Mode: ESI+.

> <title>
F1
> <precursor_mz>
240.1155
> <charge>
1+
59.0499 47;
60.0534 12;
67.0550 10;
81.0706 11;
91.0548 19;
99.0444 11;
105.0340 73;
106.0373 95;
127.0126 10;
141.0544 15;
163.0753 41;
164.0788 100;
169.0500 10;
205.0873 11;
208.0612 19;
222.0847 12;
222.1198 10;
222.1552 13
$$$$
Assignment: By mass alone: 91.0548 C7H7+, 81.0706 C6H9+, 67.0550 C5H7+, 59.0499 C3H7O+. Elutes at 129 s.

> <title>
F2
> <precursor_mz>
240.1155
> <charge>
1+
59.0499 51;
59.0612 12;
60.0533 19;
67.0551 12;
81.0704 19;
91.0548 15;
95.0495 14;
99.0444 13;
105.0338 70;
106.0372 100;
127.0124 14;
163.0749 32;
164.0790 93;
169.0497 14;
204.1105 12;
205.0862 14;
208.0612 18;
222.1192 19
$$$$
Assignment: By mass alone: 91.0548 C7H7+, 81.0704 C6H9+, 67.0551 C5H7+, 59.0612 C2H7N2+, 59.0499 C3H7O+. Elutes at 129 s.

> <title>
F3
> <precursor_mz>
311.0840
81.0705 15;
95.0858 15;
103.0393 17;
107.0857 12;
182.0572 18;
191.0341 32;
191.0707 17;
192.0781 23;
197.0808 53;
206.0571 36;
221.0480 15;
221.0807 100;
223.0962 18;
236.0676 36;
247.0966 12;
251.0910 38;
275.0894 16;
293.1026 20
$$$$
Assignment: Reads as calcium adduct ion (CaC16H17NO3+). This scan alone may not settle the call. Elutes at 129 s.

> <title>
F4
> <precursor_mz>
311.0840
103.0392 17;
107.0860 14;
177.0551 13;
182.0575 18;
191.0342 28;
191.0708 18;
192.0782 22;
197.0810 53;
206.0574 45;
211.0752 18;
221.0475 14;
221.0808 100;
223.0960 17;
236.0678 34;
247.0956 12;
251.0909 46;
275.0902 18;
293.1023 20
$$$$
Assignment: Reads as calcium adduct ion (CaC16H17NO3+). This scan alone may not settle the call. Elutes at 130 s.

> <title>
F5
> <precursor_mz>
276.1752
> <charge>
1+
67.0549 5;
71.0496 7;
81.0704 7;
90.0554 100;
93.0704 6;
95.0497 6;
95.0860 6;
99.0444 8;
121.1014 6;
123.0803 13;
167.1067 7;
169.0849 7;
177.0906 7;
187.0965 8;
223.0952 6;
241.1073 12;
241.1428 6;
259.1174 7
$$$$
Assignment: By mass alone: 95.0860 C7H11+, 93.0704 C7H9+, 90.0554 C3H8NO2+, 81.0704 C6H9+, 67.0549 C5H7+. Elutes at 128 s.

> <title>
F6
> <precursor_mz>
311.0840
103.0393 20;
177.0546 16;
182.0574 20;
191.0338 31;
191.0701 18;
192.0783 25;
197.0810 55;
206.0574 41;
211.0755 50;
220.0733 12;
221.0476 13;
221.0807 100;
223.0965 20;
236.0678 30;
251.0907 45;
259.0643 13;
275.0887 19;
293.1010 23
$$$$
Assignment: Reads as calcium adduct ion (CaC16H17NO3+). This scan alone may not settle the call. Elutes at 131 s.

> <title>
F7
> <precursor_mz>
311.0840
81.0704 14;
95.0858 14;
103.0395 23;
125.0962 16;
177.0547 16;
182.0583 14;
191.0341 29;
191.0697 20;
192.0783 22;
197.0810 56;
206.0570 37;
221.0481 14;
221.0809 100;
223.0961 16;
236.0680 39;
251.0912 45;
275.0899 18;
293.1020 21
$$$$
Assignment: Reads as calcium adduct ion (CaC16H17NO3+). This scan alone may not settle the call. Elutes at 127 s.

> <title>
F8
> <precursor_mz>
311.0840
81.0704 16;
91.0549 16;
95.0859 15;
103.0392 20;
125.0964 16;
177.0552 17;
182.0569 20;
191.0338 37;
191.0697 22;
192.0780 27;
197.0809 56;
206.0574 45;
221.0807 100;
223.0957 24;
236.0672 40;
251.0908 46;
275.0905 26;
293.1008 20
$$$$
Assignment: Reads as calcium adduct ion (CaC16H17NO3+). This scan alone may not settle the call. Elutes at 127 s.

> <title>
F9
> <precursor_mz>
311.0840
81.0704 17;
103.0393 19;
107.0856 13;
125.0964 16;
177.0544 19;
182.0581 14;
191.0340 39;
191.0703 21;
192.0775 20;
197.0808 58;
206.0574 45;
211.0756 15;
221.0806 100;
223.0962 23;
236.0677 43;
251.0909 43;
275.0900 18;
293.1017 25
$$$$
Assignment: Reads as calcium adduct ion (CaC16H17NO3+). This scan alone may not settle the call. Elutes at 129 s.

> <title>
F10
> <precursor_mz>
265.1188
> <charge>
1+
67.0549 52 "C5H7+";
71.0499 44 "C4H7O+";
81.0704 60 "C6H9+";
85.0653 49 "C5H9O+";
93.0703 70 "C7H9+";
95.0497 55 "C6H7O+";
95.0860 68 "C7H11+";
99.0444 80 "C5H7O2+";
102.0916 45 "C5H12NO+";
105.0701 46 "C8H9+";
109.0650 51 "C7H9O+";
119.0858 48 "C9H11+";
121.1011 56 "C9H13+";
123.0808 50 "C8H11O+";
135.0804 48 "C9H11O+";
161.0964 45 "C11H13O+";
205.1222 64;
247.1319 100
$$$$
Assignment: Composition C13H17N2O4+; not identified further. This scan alone may not settle the call. Elutes at 128 s.

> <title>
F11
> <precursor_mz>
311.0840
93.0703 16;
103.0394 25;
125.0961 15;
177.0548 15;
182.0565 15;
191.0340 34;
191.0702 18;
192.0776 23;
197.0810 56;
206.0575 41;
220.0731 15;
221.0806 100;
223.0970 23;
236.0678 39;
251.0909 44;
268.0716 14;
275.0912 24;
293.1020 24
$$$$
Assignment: Reads as calcium adduct ion (CaC16H17NO3+). This scan alone may not settle the call. Elutes at 128 s.

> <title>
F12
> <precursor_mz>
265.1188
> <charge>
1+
81.0703 67 "C6H9+";
85.0652 55 "C5H9O+";
91.0548 41 "C7H7+";
93.0704 83 "C7H9+";
95.0497 53 "C6H7O+";
95.0859 59 "C7H11+";
99.0446 84 "C5H7O2+";
105.0703 51 "C8H9+";
107.0858 66 "C8H11+";
109.0653 60 "C7H9O+";
119.0859 56 "C9H11+";
121.0649 42 "C8H9O+";
123.0806 49 "C8H11O+";
135.0808 46 "C9H11O+";
147.0804 46 "C10H11O+";
205.1223 60;
207.1016 41 "C12H15O3+ (CH2N2O lost)";
247.1328 100
$$$$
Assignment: Composition C13H17N2O4+; not identified further. This scan alone may not settle the call. Elutes at 127 s.

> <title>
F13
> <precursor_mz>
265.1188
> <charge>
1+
55.0550 48 "C4H7+";
67.0549 49 "C5H7+";
71.0498 51 "C4H7O+";
81.0704 88 "C6H9+";
85.0653 51 "C5H9O+";
93.0703 100 "C7H9+ from *Cc1ccccc1";
95.0495 55 "C6H7O+";
95.0859 78 "C7H11+";
99.0445 89 "C5H7O2+";
105.0704 59 "C8H9+";
109.0651 65 "C7H9O+";
119.0859 55 "C9H11+";
121.0651 50 "C8H9O+ from *C(=O)Cc1ccccc1";
123.0807 60 "C8H11O+";
135.0807 50 "C9H11O+";
161.0962 51 "C11H13O+";
205.1222 72;
247.1324 77
$$$$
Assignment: [M+H]+ of C13H16N2O4, probably Phenylacetylglutamine, NC(=O)CCC(NC(=O)Cc1ccccc1)C(=O)O. This scan alone may not settle the call. Elutes at 128 s.
Ranked candidates for C13H16N2O4 [M+H]+: Phenylacetylglutamine, NC(=O)CCC(NC(=O)Cc1ccccc1)C(=O)O 72%; not listed 28%

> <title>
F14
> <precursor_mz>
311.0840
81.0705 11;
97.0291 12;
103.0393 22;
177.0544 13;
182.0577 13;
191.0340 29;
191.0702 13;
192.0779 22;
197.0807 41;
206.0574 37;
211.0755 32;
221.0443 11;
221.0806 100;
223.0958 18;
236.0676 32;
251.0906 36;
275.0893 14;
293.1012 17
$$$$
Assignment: Reads as calcium adduct ion (CaC16H17NO3+). This scan alone may not settle the call. Elutes at 131 s.

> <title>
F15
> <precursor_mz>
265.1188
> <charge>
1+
67.0548 45 "C5H7+";
79.0548 38 "C6H7+ from *c1ccccc1";
81.0704 66 "C6H9+";
91.0545 47 "C7H7+ benzyl/tropylium";
93.0703 100 "C7H9+ from *Cc1ccccc1";
95.0495 56 "C6H7O+";
95.0859 67 "C7H11+";
99.0445 99 "C5H7O2+";
105.0701 42 "C8H9+";
107.0859 55 "C8H11+";
109.0651 56 "C7H9O+";
121.1012 52 "C9H13+";
123.0806 40 "C8H11O+";
135.0810 55 "C9H11O+";
159.1166 39 "C12H15+";
161.0958 46 "C11H13O+";
205.1224 58;
247.1327 71
$$$$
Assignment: [M+H]+ of C13H16N2O4, probably Phenylacetylglutamine, NC(=O)CCC(NC(=O)Cc1ccccc1)C(=O)O. Class: Carboxylic acids and derivatives. This scan alone may not settle the call. Elutes at 126 s.
Ranked candidates for C13H16N2O4 [M+H]+: Phenylacetylglutamine, NC(=O)CCC(NC(=O)Cc1ccccc1)C(=O)O 74%; not listed 26%

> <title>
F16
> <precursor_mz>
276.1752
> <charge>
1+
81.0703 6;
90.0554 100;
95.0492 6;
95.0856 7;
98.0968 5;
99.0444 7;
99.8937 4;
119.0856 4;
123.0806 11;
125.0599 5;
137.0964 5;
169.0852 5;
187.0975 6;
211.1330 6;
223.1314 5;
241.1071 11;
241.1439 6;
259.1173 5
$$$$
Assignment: By mass alone: 95.0856 C7H11+, 90.0554 C3H8NO2+, 81.0703 C6H9+. Elutes at 126 s.

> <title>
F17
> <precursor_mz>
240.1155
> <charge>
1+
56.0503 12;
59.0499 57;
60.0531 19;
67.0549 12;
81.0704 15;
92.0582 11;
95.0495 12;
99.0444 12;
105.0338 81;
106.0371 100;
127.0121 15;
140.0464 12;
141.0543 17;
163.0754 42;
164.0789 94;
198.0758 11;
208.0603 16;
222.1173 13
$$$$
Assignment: By mass alone: 81.0704 C6H9+, 67.0549 C5H7+, 59.0499 C3H7O+, 56.0503 C3H6N+. Elutes at 130 s.

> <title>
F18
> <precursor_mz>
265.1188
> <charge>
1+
71.0497 43 "C4H7O+";
79.0547 47 "C6H7+ from *c1ccccc1";
81.0705 66 "C6H9+";
85.0652 51 "C5H9O+";
93.0703 87 "C7H9+ from *Cc1ccccc1";
95.0494 51 "C6H7O+";
95.0859 62 "C7H11+";
99.0445 100 "C5H7O2+";
102.0914 60 "C5H12NO+";
105.0701 39 "C8H9+";
107.0857 44 "C8H11+";
109.0649 40 "C7H9O+";
119.0854 53 "C9H11+";
121.0651 47 "C8H9O+ from *C(=O)Cc1ccccc1";
135.0803 60 "C9H11O+";
161.0956 48 "C11H13O+";
205.1223 54;
247.1332 72
$$$$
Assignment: [M+H]+ of C13H16N2O4, probably Phenylacetylglutamine, NC(=O)CCC(NC(=O)Cc1ccccc1)C(=O)O. This scan alone may not settle the call. Elutes at 130 s.
Ranked candidates for C13H16N2O4 [M+H]+: Phenylacetylglutamine, NC(=O)CCC(NC(=O)Cc1ccccc1)C(=O)O 74%; not listed 26%

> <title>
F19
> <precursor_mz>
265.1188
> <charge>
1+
67.0548 47 "C5H7+";
81.0705 77 "C6H9+";
85.0654 70 "C5H9O+";
93.0704 95 "C7H9+";
95.0496 66 "C6H7O+";
95.0860 71 "C7H11+";
99.0444 99 "C5H7O2+";
105.0703 53 "C8H9+";
107.0857 61 "C8H11+";
109.0651 72 "C7H9O+";
119.0859 65 "C9H11+";
121.1015 51 "C9H13+";
135.0810 60 "C9H11O+";
145.1013 53 "C11H13+";
205.1228 68;
207.1019 51 "C12H15O3+ (CH2N2O lost)";
229.1216 44;
247.1320 100
$$$$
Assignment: Composition C13H17N2O4+; not identified further. This scan alone may not settle the call. Elutes at 126 s.

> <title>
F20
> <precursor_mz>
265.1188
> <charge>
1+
67.0549 51 "C5H7+";
71.0498 50 "C4H7O+";
79.0549 47 "C6H7+ from *c1ccccc1";
81.0704 81 "C6H9+";
85.0652 48 "C5H9O+";
93.0704 95 "C7H9+ from *Cc1ccccc1";
95.0496 61 "C6H7O+";
95.0859 62 "C7H11+";
99.0445 100 "C5H7O2+";
102.0918 55 "C5H12NO+";
105.0702 62 "C8H9+";
107.0860 53 "C8H11+";
109.0652 63 "C7H9O+";
119.0856 56 "C9H11+";
121.1014 47 "C9H13+";
135.0809 52 "C9H11O+";
205.1225 65;
247.1326 75
$$$$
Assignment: [M+H]+ of C13H16N2O4, probably Phenylacetylglutamine, NC(=O)CCC(NC(=O)Cc1ccccc1)C(=O)O. This scan alone may not settle the call. Elutes at 130 s.
Ranked candidates for C13H16N2O4 [M+H]+: Phenylacetylglutamine, NC(=O)CCC(NC(=O)Cc1ccccc1)C(=O)O 74%; not listed 26%

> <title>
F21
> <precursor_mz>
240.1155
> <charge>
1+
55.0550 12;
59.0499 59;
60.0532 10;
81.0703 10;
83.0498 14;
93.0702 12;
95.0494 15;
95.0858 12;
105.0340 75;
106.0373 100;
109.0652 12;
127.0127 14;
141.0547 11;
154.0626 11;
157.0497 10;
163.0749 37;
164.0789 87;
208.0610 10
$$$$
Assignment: By mass alone: 95.0858 C7H11+, 93.0702 C7H9+, 83.0498 C5H7O+, 81.0703 C6H9+, 59.0499 C3H7O+, 55.0550 C4H7+. Elutes at 128 s.

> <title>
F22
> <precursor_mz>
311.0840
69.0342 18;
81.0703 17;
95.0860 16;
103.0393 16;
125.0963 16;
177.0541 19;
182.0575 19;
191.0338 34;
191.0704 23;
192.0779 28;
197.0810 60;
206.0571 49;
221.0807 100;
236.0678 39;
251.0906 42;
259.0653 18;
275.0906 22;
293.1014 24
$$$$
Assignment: Reads as calcium adduct ion (CaC16H17NO3+). This scan alone may not settle the call. Elutes at 126 s.

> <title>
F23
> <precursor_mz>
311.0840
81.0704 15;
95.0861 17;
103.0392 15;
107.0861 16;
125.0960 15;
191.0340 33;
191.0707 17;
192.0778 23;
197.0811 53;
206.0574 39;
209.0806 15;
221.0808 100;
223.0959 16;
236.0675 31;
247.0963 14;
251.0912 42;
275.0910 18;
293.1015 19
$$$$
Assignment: Reads as calcium adduct ion (CaC16H17NO3+). This scan alone may not settle the call. Elutes at 126 s.

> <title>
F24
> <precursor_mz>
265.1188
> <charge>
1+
67.0549 58 "C5H7+";
81.0704 88 "C6H9+";
85.0655 53 "C5H9O+";
93.0704 87 "C7H9+";
95.0495 54 "C6H7O+";
95.0860 81 "C7H11+";
99.0444 86 "C5H7O2+";
102.0917 63 "C5H12NO+";
105.0702 58 "C8H9+";
107.0863 44 "C8H11+";
109.0653 53 "C7H9O+";
121.1015 44 "C9H13+";
123.0806 49 "C8H11O+";
135.0811 46 "C9H11O+";
146.1181 47;
205.1221 81;
207.1014 45 "C12H15O3+ (CH2N2O lost)";
247.1330 100
$$$$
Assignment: Composition C13H17N2O4+; not identified further. This scan alone may not settle the call. Elutes at 131 s.

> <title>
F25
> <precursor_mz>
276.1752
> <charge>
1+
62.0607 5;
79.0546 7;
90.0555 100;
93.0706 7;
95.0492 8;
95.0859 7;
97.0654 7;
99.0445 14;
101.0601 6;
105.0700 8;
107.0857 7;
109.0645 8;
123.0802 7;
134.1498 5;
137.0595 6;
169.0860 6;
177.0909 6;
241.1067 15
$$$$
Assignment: By mass alone: 105.0700 C8H9+, 97.0654 C6H9O+, 95.0859 C7H11+, 93.0706 C7H9+, 90.0555 C3H8NO2+, 79.0546 C6H7+, 62.0607 C2H8NO+. Elutes at 128 s.

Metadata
Source given for the study: chemicals
Mass spectrometer: Q Exactive Plus
Time: 10080 min
Dose: 10 uM
Material: carnitine
Setting: Bench surface
Study: Swabbing Project Massive Documents data
Tags: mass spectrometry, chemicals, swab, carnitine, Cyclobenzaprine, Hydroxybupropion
